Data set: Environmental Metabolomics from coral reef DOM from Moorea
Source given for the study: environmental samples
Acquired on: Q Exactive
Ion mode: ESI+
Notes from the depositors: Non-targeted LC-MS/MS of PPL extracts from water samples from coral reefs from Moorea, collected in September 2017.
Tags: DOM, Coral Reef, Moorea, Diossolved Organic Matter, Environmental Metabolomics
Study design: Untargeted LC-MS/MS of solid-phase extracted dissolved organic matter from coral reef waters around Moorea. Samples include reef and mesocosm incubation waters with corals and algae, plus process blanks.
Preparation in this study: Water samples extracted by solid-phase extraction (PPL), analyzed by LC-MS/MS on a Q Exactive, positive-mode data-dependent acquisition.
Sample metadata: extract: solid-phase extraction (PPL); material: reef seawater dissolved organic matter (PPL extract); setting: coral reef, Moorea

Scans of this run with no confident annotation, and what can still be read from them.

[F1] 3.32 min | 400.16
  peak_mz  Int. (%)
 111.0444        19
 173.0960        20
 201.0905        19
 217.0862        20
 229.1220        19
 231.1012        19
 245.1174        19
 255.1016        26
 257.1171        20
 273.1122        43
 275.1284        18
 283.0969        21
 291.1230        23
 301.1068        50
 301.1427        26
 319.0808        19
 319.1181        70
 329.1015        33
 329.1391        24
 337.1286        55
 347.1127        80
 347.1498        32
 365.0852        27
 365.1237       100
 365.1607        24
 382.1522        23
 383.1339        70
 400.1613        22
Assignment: Low-mass fragments fit 111.0444 C6H7O2+.

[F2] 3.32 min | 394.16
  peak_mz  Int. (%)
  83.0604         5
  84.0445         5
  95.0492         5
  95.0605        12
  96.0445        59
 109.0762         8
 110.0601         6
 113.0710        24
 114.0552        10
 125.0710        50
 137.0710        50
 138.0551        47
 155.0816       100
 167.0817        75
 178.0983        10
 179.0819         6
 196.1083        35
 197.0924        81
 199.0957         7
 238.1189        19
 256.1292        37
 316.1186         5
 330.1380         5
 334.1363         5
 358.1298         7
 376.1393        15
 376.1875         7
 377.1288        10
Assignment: Low-mass fragments fit 167.0817 C8H11N2O2+, 155.0816 C7H11N2O2+, 138.0551 C7H8NO2+, 137.0710 C7H9N2O+, 125.0710 C6H9N2O+, 114.0552 C5H8NO2+, 113.0710 C5H9N2O+, 110.0601 C6H8NO+, 109.0762 C6H9N2+, 96.0445 C5H6NO+, 95.0605 C5H7N2+, 84.0445 C4H6NO+, 83.0604 C4H7N2+.

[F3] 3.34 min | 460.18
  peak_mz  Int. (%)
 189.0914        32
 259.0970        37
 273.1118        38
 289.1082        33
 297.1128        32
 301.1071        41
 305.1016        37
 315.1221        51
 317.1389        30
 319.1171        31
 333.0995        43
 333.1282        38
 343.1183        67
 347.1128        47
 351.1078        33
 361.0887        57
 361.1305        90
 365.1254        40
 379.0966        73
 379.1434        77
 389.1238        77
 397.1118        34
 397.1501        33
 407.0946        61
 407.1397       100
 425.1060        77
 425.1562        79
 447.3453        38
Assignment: Unassigned.

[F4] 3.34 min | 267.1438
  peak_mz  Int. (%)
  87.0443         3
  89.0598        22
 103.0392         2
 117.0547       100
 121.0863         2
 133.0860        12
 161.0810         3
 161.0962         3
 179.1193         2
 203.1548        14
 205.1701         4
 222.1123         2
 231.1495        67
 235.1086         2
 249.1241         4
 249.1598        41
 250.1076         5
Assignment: Low-mass fragments fit 133.0860 C6H13O3+, 117.0547 C5H9O3+, 89.0598 C4H9O2+.

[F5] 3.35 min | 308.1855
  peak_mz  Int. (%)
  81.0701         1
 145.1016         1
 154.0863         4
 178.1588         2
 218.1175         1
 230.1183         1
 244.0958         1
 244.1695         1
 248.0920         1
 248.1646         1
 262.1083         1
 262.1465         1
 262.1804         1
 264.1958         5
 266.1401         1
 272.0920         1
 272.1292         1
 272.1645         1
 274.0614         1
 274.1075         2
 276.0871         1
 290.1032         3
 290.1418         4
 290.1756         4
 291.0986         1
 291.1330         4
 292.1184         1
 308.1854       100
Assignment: Low-mass fragments fit 154.0863 C8H12NO2+, 145.1016 C11H13+, 81.0701 C6H9+.

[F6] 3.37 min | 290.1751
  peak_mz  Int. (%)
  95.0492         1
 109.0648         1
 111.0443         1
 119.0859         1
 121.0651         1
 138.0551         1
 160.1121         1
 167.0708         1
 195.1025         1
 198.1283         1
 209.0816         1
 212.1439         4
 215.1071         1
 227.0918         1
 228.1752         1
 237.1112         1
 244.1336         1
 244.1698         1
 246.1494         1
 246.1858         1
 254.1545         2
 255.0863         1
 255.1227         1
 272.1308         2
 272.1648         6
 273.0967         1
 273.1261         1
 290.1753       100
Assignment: Low-mass fragments fit 167.0708 C9H11O3+, 160.1121 C11H14N+, 138.0551 C7H8NO2+, 121.0651 C8H9O+, 119.0859 C9H11+, 111.0443 C6H7O2+, 109.0648 C7H9O+, 95.0492 C6H7O+.

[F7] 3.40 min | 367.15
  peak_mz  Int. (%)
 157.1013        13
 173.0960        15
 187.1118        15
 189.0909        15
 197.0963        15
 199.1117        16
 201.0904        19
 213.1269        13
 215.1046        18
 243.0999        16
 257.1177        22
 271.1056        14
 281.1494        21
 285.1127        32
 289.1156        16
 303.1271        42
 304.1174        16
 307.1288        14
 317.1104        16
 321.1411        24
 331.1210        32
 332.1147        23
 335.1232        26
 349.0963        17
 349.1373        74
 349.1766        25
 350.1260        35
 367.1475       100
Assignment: Low-mass fragments fit 157.1013 C12H13+.

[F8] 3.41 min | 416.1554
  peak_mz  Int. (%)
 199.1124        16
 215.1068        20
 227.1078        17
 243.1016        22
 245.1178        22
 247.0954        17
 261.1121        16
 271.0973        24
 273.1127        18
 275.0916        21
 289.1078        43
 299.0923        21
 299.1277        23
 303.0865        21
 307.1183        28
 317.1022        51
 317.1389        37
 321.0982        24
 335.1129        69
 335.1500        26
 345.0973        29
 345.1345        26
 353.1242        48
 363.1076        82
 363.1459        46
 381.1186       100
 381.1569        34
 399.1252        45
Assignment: No confident match or formula.
